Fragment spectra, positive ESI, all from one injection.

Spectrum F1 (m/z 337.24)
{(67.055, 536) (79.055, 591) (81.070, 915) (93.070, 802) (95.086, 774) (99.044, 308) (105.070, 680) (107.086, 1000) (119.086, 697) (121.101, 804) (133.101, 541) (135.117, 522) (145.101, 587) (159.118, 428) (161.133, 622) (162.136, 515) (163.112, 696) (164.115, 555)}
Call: Small ions: 161.133 C12H17+, 119.086 C9H11+, 107.086 C8H11+, 105.070 C8H9+, 99.044 C5H7O2+, 95.086 C7H11+, 93.070 C7H9+, 81.070 C6H9+, 79.055 C6H7+, 67.055 C5H7+. tR 4.8 min.

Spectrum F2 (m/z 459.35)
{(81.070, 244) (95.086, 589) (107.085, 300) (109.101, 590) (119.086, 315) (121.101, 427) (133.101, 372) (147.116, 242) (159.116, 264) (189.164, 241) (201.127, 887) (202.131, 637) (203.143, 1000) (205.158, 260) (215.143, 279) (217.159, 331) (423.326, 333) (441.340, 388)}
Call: Small ions: 119.086 C9H11+, 109.101 C8H13+, 107.085 C8H11+, 95.086 C7H11+, 81.070 C6H9+. tR 4.7 min.

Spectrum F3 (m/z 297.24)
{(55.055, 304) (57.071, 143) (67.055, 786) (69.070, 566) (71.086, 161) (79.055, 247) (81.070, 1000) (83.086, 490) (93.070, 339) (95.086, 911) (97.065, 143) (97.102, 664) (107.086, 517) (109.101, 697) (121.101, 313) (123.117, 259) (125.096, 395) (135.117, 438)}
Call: Small ions: 97.102 C7H13+, 97.065 C6H9O+, 95.086 C7H11+, 93.070 C7H9+, 83.086 C6H11+, 81.070 C6H9+, 79.055 C6H7+, 71.086 C5H11+, 69.070 C5H9+, 67.055 C5H7+, 57.071 C4H9+, 55.055 C4H7+. tR 4.8 min.

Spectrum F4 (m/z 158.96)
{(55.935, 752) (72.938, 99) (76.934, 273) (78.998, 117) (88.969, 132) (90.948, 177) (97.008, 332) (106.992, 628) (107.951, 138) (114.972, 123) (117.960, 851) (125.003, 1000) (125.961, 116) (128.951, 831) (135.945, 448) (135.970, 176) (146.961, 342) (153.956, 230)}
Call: Reads as calcium adduct ion (CaC4H2NO2Na+). tR 4.6 min.

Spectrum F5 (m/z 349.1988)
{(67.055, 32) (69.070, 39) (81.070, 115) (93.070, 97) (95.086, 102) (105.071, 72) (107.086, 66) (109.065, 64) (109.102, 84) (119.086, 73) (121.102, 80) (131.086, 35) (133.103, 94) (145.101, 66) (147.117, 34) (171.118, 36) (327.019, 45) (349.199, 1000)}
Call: Small ions: 171.118 C13H15+, 131.086 C10H11+, 119.086 C9H11+, 109.102 C8H13+, 109.065 C7H9O+, 107.086 C8H11+, 105.071 C8H9+, 95.086 C7H11+, 93.070 C7H9+, 81.070 C6H9+, 69.070 C5H9+, 67.055 C5H7+. tR 4.6 min.

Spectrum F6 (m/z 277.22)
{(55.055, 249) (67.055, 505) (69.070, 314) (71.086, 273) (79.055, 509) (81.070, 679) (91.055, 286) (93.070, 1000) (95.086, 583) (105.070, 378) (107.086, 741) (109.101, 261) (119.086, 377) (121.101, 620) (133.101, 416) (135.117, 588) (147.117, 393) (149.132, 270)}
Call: Small ions: 71.086 C5H11+, 69.070 C5H9+, 67.055 C5H7+, 55.055 C4H7+. tR 4.8 min.

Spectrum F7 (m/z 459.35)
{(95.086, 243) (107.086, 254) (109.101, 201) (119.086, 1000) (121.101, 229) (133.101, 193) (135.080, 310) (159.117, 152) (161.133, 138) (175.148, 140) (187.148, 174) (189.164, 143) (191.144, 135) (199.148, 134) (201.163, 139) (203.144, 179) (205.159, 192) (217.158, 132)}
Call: Small ions: 161.133 C12H17+, 119.086 C9H11+, 109.101 C8H13+, 107.086 C8H11+, 95.086 C7H11+. tR 4.9 min.

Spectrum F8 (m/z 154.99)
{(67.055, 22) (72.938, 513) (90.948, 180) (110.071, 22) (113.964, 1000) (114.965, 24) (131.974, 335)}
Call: Likely inorganic or metal-containing ion. tR 4.7 min.

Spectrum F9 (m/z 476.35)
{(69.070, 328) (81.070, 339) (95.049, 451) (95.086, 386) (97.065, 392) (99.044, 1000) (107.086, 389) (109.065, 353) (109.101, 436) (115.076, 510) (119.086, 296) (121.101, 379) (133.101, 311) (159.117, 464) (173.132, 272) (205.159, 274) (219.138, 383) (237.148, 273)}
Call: Small ions: 173.132 C13H17+, 119.086 C9H11+, 109.101 C8H13+, 107.086 C8H11+, 99.044 C5H7O2+, 97.065 C6H9O+, 95.086 C7H11+, 95.049 C6H7O+, 81.070 C6H9+, 69.070 C5H9+. tR 4.8 min.

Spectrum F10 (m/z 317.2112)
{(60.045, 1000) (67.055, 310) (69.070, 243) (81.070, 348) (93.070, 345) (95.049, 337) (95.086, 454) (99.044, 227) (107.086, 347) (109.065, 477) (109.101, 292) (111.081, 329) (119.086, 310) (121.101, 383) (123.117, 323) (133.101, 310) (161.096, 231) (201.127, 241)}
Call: Small ions: 119.086 C9H11+, 109.101 C8H13+, 109.065 C7H9O+, 107.086 C8H11+, 95.086 C7H11+, 95.049 C6H7O+, 93.070 C7H9+, 81.070 C6H9+, 69.070 C5H9+, 67.055 C5H7+, 60.045 C2H6NO+. tR 4.8 min.

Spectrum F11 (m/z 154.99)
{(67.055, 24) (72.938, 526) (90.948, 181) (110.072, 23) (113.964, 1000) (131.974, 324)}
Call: Likely inorganic or metal-containing ion. tR 4.8 min.

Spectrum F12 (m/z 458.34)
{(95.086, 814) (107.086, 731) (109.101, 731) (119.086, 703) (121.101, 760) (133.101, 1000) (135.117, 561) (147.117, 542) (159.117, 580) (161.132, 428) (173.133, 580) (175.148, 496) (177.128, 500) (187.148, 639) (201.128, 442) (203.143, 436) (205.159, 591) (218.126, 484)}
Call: Small ions: 173.133 C13H17+, 161.132 C12H17+, 119.086 C9H11+, 109.101 C8H13+, 107.086 C8H11+, 95.086 C7H11+. tR 4.9 min.

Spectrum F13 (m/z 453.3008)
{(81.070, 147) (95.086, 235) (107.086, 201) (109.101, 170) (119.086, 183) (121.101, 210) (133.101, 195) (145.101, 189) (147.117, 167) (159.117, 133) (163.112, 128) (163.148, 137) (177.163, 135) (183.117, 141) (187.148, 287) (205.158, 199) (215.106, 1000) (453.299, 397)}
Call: Small ions: 163.148 C12H19+, 119.086 C9H11+, 109.101 C8H13+, 107.086 C8H11+, 95.086 C7H11+, 81.070 C6H9+. tR 4.7 min.

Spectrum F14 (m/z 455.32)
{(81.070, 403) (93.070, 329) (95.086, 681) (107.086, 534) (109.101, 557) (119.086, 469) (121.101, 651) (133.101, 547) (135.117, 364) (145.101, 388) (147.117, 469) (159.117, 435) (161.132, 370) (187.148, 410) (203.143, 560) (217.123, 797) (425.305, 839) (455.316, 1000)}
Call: Small ions: 161.132 C12H17+, 119.086 C9H11+, 109.101 C8H13+, 107.086 C8H11+, 95.086 C7H11+, 93.070 C7H9+, 81.070 C6H9+. tR 4.7 min.

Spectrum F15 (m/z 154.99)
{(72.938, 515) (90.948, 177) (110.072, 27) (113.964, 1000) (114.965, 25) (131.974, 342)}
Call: Likely inorganic or metal-containing ion. tR 4.9 min.

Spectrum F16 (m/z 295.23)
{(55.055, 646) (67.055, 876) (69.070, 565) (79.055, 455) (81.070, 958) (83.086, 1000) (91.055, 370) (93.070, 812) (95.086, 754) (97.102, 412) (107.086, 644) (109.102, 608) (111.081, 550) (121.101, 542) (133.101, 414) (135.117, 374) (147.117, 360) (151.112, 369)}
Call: Small ions: 95.086 C7H11+, 93.070 C7H9+, 91.055 C7H7+, 83.086 C6H11+, 81.070 C6H9+, 79.055 C6H7+, 69.070 C5H9+, 67.055 C5H7+, 55.055 C4H7+. Commonly read as 91.055 (benzyl or tropylium), though other structures fit. tR 4.7 min.

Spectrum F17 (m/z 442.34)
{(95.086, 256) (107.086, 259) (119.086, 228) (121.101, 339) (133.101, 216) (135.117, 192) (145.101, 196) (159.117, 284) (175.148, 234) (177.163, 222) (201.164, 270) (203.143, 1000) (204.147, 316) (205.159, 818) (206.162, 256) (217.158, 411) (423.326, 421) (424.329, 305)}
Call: Likely formula C29H44O3 ([M+H]+, ion C29H45O3+). The selected precursor is its M+1 isotope peak. tR 4.6 min.

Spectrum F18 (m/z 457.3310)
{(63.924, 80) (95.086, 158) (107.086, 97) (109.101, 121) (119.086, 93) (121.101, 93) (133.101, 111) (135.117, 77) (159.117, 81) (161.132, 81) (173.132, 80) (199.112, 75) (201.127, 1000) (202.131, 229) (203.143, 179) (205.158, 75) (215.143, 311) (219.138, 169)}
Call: Small ions: 173.132 C13H17+, 161.132 C12H17+, 119.086 C9H11+, 109.101 C8H13+, 107.086 C8H11+, 95.086 C7H11+. tR 4.7 min.

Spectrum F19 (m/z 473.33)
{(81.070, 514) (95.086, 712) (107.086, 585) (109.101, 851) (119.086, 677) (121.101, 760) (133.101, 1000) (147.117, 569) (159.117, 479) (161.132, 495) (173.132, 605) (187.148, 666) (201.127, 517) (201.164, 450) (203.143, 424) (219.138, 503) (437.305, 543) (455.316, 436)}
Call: Small ions: 173.132 C13H17+, 161.132 C12H17+, 119.086 C9H11+, 109.101 C8H13+, 107.086 C8H11+, 95.086 C7H11+, 81.070 C6H9+. tR 4.9 min.

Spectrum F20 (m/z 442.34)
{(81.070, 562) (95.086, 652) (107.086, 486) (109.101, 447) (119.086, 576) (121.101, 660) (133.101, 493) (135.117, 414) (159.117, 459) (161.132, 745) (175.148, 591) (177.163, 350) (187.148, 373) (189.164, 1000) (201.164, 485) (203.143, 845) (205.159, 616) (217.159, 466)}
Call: Likely formula C29H44O3 ([M+H]+, ion C29H45O3+). The selected precursor is its M+1 isotope peak. tR 4.8 min.

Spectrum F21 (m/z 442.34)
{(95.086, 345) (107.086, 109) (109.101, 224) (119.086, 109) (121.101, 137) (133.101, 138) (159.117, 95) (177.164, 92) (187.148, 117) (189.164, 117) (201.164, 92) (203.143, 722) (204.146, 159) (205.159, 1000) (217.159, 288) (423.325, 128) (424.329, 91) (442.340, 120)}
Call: Likely formula C29H44O3 ([M+H]+, ion C29H45O3+). Likely class: Prenol lipids. The selected precursor is its M+1 isotope peak. tR 4.7 min.

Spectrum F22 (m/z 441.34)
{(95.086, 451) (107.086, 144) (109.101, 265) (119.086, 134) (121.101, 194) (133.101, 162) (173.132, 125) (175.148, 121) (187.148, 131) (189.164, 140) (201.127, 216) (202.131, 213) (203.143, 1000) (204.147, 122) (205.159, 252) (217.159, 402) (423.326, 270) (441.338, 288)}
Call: Small ions: 173.132 C13H17+, 119.086 C9H11+, 109.101 C8H13+, 107.086 C8H11+, 95.086 C7H11+. tR 4.7 min.

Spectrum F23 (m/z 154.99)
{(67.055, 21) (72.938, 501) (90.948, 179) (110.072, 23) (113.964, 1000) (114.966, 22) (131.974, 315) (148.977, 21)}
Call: Likely inorganic or metal-containing ion. tR 4.8 min.

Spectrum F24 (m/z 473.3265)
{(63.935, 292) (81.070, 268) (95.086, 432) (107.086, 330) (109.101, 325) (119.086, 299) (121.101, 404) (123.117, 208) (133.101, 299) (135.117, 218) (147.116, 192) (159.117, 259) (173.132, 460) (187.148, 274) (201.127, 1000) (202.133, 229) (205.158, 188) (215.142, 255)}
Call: Small ions: 173.132 C13H17+, 119.086 C9H11+, 109.101 C8H13+, 107.086 C8H11+, 95.086 C7H11+, 81.070 C6H9+. tR 4.8 min.

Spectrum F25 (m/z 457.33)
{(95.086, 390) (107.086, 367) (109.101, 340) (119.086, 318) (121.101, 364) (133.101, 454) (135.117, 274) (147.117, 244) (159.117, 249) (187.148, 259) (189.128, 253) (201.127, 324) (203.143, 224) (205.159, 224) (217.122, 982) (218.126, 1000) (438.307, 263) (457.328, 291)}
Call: Small ions: 119.086 C9H11+, 109.101 C8H13+, 107.086 C8H11+, 95.086 C7H11+. tR 4.9 min.

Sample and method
Organism: Euphorbiaceae
Instrument: Q-Exactive Plus
Preparation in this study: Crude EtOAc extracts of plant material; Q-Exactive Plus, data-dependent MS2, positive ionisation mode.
Extract: ethyl acetate
Method: Q-Exactive Plus, ddMS2, positive mode
Setting: New Caledonia
Material: plant crude extract
Project: New Caledonian Euphorbiaceae part1
